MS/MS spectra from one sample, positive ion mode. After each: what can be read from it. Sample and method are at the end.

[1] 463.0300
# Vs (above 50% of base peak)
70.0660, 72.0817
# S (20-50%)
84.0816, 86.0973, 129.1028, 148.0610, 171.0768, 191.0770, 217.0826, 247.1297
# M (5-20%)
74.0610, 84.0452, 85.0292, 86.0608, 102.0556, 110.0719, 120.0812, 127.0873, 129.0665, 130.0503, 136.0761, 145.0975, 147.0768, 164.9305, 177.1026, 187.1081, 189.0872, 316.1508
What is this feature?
Fragments with one fitting formula: 171.0768 C7H11N2O3+, 148.0610 C5H10NO4+, 147.0768 C5H11N2O3+, 145.0975 C6H13N2O2+, 136.0761 C8H10NO+, 130.0503 C5H8NO3+, 129.1028 C6H13N2O+, 129.0665 C5H9N2O2+, 127.0873 C6H11N2O+, 120.0812 C8H10N+, 110.0719 C5H8N3+, 102.0556 C4H8NO2+, 86.0973 C5H12N+, 86.0608 C4H8NO+, 85.0292 C4H5O2+, 84.0816 C5H10N+, 84.0452 C4H6NO+. Commonly read as 86.0973 (leucine or isoleucine immonium), 84.0816 (lysine or pipecolate immonium), though other structures fit. Formula: undetermined. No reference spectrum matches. Observed at 38 s.

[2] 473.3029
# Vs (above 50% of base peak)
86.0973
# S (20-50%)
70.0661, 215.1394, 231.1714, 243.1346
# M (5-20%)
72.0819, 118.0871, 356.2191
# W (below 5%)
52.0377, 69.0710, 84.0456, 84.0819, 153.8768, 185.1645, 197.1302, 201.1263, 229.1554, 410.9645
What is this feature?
Fragments with one fitting formula: 118.0871 C5H12NO2+, 86.0973 C5H12N+. Commonly read as 86.0973 (leucine or isoleucine immonium), though other structures fit. Tentative formulas, best first: C27H41N2O5+ (score 0.33, explains 55%). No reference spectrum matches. Observed at 281 s.

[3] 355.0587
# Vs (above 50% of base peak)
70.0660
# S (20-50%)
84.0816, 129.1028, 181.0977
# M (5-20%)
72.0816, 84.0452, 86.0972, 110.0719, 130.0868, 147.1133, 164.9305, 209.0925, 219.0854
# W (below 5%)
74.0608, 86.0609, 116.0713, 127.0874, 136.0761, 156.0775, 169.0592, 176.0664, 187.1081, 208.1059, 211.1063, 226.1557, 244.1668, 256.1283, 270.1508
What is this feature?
Fragments with one fitting formula: 147.1133 C6H15N2O2+, 130.0868 C6H12NO2+, 129.1028 C6H13N2O+, 110.0719 C5H8N3+, 86.0972 C5H12N+, 84.0816 C5H10N+, 84.0452 C4H6NO+. Commonly read as 84.0816 (lysine or pipecolate immonium), though other structures fit. Formula: undetermined. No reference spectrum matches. Observed at 38 s.

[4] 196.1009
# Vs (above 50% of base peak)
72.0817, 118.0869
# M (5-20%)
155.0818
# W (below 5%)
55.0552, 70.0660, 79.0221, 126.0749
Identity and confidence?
Fragments with one fitting formula: 118.0869 C5H12NO2+. Formula: undetermined. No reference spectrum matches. Observed at 43 s.

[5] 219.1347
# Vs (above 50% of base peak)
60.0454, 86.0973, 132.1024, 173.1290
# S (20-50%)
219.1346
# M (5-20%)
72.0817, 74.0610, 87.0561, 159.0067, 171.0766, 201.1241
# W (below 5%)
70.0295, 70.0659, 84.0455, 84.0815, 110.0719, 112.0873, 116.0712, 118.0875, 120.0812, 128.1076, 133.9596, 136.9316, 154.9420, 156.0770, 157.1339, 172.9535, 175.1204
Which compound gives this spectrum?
C9H19N2O4+; most likely C9H18N2O4 as [M+H]+. No structure assigned. Likely class: Carboxylic acids and derivatives. Confidence 0.99. Observed at 63 s.
Structure candidates for C9H18N2O4 [M+H]+, most likely first: Serylleucine, CC(C)CC(NC(=O)C(N)CO)C(=O)O: 0.30; Ser-Ile, CCC(C)C(NC(=O)C(N)CO)C(=O)O: 0.13; none of these: 0.57
Peak formulas, by exact mass: 219.1346 C9H19N2O4+ (precursor); 201.1241 C9H17N2O3+ (H2O lost); 173.1290 C8H17N2O2+ (CH2O2 lost); 171.0766 C7H11N2O3+ (C2H8O lost); 132.1024 C6H14NO2+ (C3H5NO2 lost); 128.1076 C7H14NO+ (C2H5NO3 lost); 120.0812 C8H10N+ (CH9NO4 lost); 87.0561 C3H7N2O+ (C6H12O3 lost); 86.0973 C5H12N+ (C4H7NO4 lost); 74.0610 C3H8NO+ (C6H11NO3 lost); 72.0817 C4H10N+ (C5H9NO4 lost); 60.0454 C2H6NO+ (C7H13NO3 lost)

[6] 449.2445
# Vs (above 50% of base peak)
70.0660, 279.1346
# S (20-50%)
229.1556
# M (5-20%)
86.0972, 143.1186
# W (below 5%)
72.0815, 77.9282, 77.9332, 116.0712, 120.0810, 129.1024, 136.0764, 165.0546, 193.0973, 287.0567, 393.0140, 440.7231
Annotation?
Ion formula probably C19H37N4O6S+. This ion alone may not settle the call. Confidence 0.56. Observed at 250 s.
Peak formulas, by exact mass: 229.1556 C11H21N2O3+; 143.1186 C7H15N2O+; 120.0810 C8H10N+; 116.0712 C5H10NO2+; 86.0972 C5H12N+; 72.0815 C4H10N+; 70.0660 C4H8N+

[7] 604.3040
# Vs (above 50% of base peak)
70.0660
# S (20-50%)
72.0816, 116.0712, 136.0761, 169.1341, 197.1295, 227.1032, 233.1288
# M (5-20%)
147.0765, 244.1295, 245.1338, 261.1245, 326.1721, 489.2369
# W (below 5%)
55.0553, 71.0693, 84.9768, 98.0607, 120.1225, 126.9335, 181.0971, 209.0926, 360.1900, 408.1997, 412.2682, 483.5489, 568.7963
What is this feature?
Fragments with one fitting formula: 169.1341 C9H17N2O+, 136.0761 C8H10NO+, 116.0712 C5H10NO2+. Commonly read as 136.0761 (tyrosine immonium), though other structures fit. Formula: undetermined. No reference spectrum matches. Observed at 196 s.

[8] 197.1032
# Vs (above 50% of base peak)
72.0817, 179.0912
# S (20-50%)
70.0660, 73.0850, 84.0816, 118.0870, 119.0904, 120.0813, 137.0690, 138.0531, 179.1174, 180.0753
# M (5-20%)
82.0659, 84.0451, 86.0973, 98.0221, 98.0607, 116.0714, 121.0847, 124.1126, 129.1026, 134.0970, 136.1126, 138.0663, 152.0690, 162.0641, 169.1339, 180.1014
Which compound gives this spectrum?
Fragments with one fitting formula: 138.0663 C6H8N3O+, 136.1126 C9H14N+, 129.1026 C6H13N2O+, 124.1126 C8H14N+, 120.0813 C8H10N+, 118.0870 C5H12NO2+, 116.0714 C5H10NO2+, 98.0607 C5H8NO+, 84.0816 C5H10N+, 84.0451 C4H6NO+, 82.0659 C5H8N+. Commonly read as 120.0813 (phenylalanine immonium), 84.0816 (lysine or pipecolate immonium), though other structures fit. Formula: undetermined. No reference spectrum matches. Observed at 39 s.

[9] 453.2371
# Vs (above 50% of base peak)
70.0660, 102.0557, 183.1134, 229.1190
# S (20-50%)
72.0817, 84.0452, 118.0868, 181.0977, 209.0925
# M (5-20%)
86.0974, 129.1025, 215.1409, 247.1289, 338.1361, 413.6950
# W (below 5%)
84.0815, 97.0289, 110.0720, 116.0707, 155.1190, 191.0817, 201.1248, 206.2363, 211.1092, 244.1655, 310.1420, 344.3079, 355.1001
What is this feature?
Ion formula probably C21H33N4O7+. Confidence 0.51. Observed at 243 s.
Peak formulas, by exact mass: 338.1361 C15H20N3O6+ (C6H13NO lost); 247.1289 C10H19N2O5+; 229.1190 C10H17N2O4+; 215.1409 C10H19N2O3+; 211.1092 C10H15N2O3+; 209.0925 C10H13N2O3+; 183.1134 C9H15N2O2+; 181.0977 C9H13N2O2+; 129.1025 C6H13N2O+; 118.0868 C5H12NO2+; 102.0557 C4H8NO2+; 86.0974 C5H12N+; 84.0452 C4H6NO+; 72.0817 C4H10N+; 70.0660 C4H8N+

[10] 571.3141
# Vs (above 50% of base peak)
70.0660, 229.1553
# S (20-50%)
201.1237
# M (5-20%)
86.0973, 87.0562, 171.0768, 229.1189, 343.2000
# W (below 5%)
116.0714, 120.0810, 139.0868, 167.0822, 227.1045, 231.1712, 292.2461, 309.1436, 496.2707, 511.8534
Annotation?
Fragments with one fitting formula: 171.0768 C7H11N2O3+, 86.0973 C5H12N+. Commonly read as 86.0973 (leucine or isoleucine immonium), though other structures fit. Formula: undetermined. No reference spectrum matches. Observed at 287 s.

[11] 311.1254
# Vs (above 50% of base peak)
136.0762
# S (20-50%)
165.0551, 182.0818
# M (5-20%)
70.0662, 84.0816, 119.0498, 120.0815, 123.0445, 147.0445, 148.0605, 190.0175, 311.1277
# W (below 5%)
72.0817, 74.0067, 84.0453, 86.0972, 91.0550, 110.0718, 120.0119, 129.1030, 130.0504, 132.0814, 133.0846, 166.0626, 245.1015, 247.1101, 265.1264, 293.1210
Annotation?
Likely alpha-Glutamyl-Tyrosine, NC(CCC(=O)O)C(=O)NC(Cc1ccc(O)cc1)C(=O)O or a close isomer (C14H18N2O6, [M+H]+). Likely class: Carboxylic acids and derivatives. Confidence 0.83. Observed at 55 s.
Structure candidates for C14H18N2O6 [M+H]+, most likely first: alpha-Glutamyl-Tyrosine, NC(CCC(=O)O)C(=O)NC(Cc1ccc(O)cc1)C(=O)O: 0.83; none of these: 0.17
Peak formulas, by exact mass: 311.1277 C14H19N2O6+ (precursor); 182.0818 C9H12NO3+ (C5H7NO3 lost); 165.0551 C9H9O3+ (C5H10N2O3 lost); 148.0605 C5H10NO4+ (C9H9NO2 lost); 147.0445 C9H7O2+ (C5H12N2O4 lost); 136.0762 C8H10NO+ (C6H9NO5 lost); 123.0445 C7H7O2+ (C7H12N2O4 lost); 120.0815 C8H10N+ (C6H9NO6 lost); 119.0498 C8H7O+ (C6H12N2O5 lost); 84.0816 C5H10N+; 84.0453 C4H6NO+; 70.0662 C4H8N+

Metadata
Species: Bifidobacterium longum
Mass spectrometer: Q Exactive
Sample: strain: ATCC 15697; time: 0 h; method: C18 reverse phase, positive ESI, Q Exactive; extract: methanol-water 1:1; treatment: chemical mixture added
Project: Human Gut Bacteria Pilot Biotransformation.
